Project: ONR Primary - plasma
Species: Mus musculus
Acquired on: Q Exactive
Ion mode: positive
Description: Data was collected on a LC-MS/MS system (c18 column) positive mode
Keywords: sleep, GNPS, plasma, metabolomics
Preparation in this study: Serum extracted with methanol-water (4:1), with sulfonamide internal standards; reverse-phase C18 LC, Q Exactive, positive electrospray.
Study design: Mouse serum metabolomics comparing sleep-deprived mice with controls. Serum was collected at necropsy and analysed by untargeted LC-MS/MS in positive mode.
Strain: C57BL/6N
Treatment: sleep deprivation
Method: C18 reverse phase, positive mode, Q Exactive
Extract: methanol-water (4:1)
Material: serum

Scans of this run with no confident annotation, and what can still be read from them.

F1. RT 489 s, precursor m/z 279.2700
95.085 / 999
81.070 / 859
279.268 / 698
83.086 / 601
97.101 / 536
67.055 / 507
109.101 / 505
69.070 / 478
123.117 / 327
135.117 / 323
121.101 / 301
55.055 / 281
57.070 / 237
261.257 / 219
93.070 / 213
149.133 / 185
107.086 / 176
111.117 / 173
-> Low-mass fragments fit 97.101 C7H13+, 95.085 C7H11+, 83.086 C6H11+, 81.070 C6H9+, 67.055 C5H7+. No confident formula. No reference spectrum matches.

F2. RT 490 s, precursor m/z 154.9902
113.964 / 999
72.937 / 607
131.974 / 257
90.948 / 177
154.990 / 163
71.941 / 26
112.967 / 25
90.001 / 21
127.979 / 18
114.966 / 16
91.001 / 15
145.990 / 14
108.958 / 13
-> Reads as inorganic or metal-containing ion. Estimated probability 0.80.

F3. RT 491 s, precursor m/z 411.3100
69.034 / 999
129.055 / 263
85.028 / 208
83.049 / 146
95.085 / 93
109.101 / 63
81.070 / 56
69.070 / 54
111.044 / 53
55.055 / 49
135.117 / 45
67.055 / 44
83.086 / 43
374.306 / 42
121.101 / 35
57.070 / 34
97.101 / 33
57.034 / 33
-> Main product ions: 129.055 C6H9O3+, 69.034 C4H5O+. [M+H-H2O]+ of C24H44O6; a weak lead is Sorbitan monooleate, CCCCCCCCC=CCCCCCCCC(=O)OCC(O)C1OCC(O)C1O or something close to it. Estimated probability 0.51.
Ranked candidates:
  Sorbitan monooleate, CCCCCCCCC=CCCCCCCCC(=O)OCC(O)C1OCC(O)C1O as [M+H-H2O]+ 0.42
  CCCCCCCCC=CCCCCCCCC(=O)OC1COC2C(O)COC12 as [M+H]+ 0.22
  CCCCCCCCC=CCCCCCCCC(=O)OC(CO)C1OCC(O)C1O as [M+H-H2O]+ 0.05
  none of these 0.31

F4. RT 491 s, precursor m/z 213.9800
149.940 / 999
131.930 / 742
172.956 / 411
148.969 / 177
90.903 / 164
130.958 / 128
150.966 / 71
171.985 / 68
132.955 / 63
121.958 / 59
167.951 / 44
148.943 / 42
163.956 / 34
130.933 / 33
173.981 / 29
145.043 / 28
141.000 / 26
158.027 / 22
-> Reads as inorganic or metal-containing ion. Estimated probability 0.80.

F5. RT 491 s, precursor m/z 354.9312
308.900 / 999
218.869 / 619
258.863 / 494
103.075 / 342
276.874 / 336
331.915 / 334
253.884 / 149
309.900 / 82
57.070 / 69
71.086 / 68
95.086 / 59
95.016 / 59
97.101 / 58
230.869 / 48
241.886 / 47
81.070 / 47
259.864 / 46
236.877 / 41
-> Reads as inorganic or metal-containing ion. Estimated probability 0.80.

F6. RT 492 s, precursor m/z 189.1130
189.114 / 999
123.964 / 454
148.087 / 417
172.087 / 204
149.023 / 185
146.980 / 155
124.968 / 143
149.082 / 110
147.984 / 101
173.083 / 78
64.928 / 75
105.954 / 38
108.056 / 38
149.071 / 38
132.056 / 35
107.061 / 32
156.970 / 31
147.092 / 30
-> Mass differences fit NH3 to 172.087. Ion formula C10H13N4+; adduct and structure open. Possibly formed in the source.

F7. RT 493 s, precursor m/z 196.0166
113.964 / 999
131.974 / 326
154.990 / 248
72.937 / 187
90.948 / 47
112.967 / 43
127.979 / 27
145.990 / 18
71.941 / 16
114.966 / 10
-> Reads as inorganic or metal-containing ion. Estimated probability 0.80.

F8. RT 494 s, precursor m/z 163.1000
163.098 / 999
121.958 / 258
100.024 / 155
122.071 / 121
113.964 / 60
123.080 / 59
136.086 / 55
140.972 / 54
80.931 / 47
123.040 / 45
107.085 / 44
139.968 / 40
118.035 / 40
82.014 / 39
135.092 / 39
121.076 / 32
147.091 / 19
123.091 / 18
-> Low-mass fragments fit 107.085 C8H11+. No confident formula. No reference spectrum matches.

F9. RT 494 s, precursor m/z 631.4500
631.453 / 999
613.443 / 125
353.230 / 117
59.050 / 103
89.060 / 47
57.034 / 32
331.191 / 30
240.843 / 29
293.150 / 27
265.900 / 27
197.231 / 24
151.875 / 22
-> Low-mass fragments fit 89.060 C4H9O2+, 59.050 C3H7O+, 57.034 C3H5O+. Possible markers: 89.060 (polyethylene glycol unit). No confident formula. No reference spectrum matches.

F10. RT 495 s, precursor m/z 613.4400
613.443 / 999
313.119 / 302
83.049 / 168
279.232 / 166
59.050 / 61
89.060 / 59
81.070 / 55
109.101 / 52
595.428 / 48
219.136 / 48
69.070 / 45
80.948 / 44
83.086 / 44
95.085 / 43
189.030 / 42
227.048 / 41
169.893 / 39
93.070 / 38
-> Mass differences fit H2O to 595.428. Low-mass fragments fit 109.101 C8H13+, 89.060 C4H9O2+, 83.049 C5H7O+, 81.070 C6H9+, 59.050 C3H7O+. Possible markers: 89.060 (polyethylene glycol unit). No confident formula. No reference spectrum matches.

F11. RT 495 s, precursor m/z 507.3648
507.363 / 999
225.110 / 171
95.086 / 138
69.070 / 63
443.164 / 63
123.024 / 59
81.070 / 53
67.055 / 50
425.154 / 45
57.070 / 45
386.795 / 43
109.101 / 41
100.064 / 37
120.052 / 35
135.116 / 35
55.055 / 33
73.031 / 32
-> Ion formula probably C28H52NaO6+. Estimated probability 0.56.

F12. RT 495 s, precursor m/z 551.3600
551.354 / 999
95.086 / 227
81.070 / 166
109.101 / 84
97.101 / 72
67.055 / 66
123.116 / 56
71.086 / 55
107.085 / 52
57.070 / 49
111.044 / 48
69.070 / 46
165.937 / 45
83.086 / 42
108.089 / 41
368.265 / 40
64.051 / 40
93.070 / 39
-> Low-mass fragments fit 109.101 C8H13+, 97.101 C7H13+, 95.086 C7H11+, 81.070 C6H9+, 67.055 C5H7+. No confident formula. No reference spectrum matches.

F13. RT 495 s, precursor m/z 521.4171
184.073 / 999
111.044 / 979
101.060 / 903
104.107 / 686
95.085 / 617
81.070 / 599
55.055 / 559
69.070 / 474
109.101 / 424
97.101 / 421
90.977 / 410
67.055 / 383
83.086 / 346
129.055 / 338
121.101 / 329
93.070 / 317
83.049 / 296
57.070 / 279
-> Low-mass fragments fit 111.044 C6H7O2+, 104.107 C5H14NO+, 101.060 C5H9O2+, 95.085 C7H11+, 81.070 C6H9+. Possible markers: 104.107 (choline). No confident formula. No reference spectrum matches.

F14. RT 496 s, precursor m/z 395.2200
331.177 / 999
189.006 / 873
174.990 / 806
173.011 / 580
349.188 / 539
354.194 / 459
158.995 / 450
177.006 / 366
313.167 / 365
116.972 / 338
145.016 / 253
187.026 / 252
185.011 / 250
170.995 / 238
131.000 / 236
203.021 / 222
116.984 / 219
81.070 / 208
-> Low-mass fragments fit 81.070 C6H9+. No confident formula. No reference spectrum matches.

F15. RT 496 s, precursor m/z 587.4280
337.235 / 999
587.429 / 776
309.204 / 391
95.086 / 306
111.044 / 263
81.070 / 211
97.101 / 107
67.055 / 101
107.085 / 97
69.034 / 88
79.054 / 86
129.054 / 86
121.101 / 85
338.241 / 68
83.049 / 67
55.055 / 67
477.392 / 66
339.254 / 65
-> Low-mass fragments fit 111.044 C6H7O2+, 97.101 C7H13+, 95.086 C7H11+, 81.070 C6H9+, 67.055 C5H7+. Ranked ion formulas (unconfirmed): C34H60NaO6+ 0.15. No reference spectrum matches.

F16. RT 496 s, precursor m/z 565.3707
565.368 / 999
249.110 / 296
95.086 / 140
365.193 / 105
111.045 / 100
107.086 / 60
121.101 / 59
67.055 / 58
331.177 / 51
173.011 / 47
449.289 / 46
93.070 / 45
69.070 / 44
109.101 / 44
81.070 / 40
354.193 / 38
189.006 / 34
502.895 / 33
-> C30H54NaO8+; most likely C30H54O8 as [M+Na]+. No structure assigned. This ion alone may not settle the call. Estimated probability 0.76.

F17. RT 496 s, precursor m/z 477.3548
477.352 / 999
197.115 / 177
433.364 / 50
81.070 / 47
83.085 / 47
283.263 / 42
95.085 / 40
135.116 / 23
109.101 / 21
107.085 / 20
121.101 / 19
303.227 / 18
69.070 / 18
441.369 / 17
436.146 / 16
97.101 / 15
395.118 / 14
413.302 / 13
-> Mass differences fit CO2 to 433.364. Ion formula probably C27H50NaO5+. Estimated probability 0.59.

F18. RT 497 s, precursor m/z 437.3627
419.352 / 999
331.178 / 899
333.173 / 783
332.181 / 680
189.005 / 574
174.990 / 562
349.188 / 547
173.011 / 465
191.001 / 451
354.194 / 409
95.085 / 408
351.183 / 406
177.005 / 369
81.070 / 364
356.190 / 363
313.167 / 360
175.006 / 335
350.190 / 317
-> Mass differences fit H2O to 419.352. Ion formula probably C27H49O4+. The call may need more than this one scan. Much of the strong signal is not assigned to this ion.

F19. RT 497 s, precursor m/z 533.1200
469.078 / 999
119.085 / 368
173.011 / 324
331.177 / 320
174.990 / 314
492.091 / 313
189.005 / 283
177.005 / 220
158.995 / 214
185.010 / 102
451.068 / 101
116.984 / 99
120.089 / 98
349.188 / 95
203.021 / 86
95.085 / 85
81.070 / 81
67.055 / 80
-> Low-mass fragments fit 119.085 C9H11+, 95.085 C7H11+, 81.070 C6H9+, 67.055 C5H7+. No confident formula. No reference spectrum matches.

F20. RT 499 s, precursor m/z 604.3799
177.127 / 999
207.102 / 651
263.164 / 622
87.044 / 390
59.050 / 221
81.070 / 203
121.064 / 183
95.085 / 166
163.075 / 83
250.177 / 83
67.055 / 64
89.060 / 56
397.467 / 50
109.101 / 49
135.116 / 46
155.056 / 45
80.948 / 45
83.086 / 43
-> Low-mass fragments fit 121.064 C8H9O+, 95.085 C7H11+, 87.044 C4H7O2+, 81.070 C6H9+, 59.050 C3H7O+. Ranked ion formulas (unconfirmed): C32H55NNaO8+ 0.10. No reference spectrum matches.

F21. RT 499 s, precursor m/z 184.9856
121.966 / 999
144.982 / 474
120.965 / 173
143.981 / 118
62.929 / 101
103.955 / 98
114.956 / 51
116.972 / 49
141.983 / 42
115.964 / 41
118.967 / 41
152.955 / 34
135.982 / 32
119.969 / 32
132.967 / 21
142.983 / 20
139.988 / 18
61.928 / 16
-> Reads as inorganic or metal-containing ion. Estimated probability 0.80.

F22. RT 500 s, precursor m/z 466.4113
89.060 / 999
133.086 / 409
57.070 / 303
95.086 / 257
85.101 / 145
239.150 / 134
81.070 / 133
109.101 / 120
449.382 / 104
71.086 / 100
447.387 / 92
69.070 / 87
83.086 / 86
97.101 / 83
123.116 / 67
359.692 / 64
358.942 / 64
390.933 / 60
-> [M+NH4]+ of C25H52O6; a weak lead is CCCCCCCCCCCCCCCOCCOCCOCCOCCOCCO or something close to it. Likely class: Organooxygen compounds. Estimated probability 0.53.
Ranked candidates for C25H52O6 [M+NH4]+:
  CCCCCCCCCCCCCCCOCCOCCOCCOCCOCCO 0.53
  none of these 0.47

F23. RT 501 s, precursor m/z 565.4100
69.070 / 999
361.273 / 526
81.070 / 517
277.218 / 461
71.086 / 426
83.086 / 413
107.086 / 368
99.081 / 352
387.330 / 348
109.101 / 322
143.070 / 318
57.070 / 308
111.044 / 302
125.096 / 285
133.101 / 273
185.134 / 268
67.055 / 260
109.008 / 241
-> Ion formula probably C33H57O7+. Estimated probability 0.54.

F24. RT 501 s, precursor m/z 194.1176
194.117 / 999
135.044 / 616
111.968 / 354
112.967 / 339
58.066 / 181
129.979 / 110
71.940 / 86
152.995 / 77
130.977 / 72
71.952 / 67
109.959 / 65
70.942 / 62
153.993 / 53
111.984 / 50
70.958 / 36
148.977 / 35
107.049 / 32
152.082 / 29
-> Mass differences fit C3H9N to 135.044. [M]+ of C11H16NO2; best candidate, uncertain: (4-carboxyphenyl)methyl-trimethylazanium, C[N+](C)(C)Cc1ccc(C(=O)O)cc1.

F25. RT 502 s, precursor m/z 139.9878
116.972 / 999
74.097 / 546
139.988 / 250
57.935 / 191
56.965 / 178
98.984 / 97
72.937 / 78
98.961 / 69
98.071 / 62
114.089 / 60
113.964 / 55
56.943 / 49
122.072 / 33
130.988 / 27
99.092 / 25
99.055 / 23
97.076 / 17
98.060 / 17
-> Reads as inorganic or metal-containing ion. A better scan would help confirm this. Estimated probability 0.78.
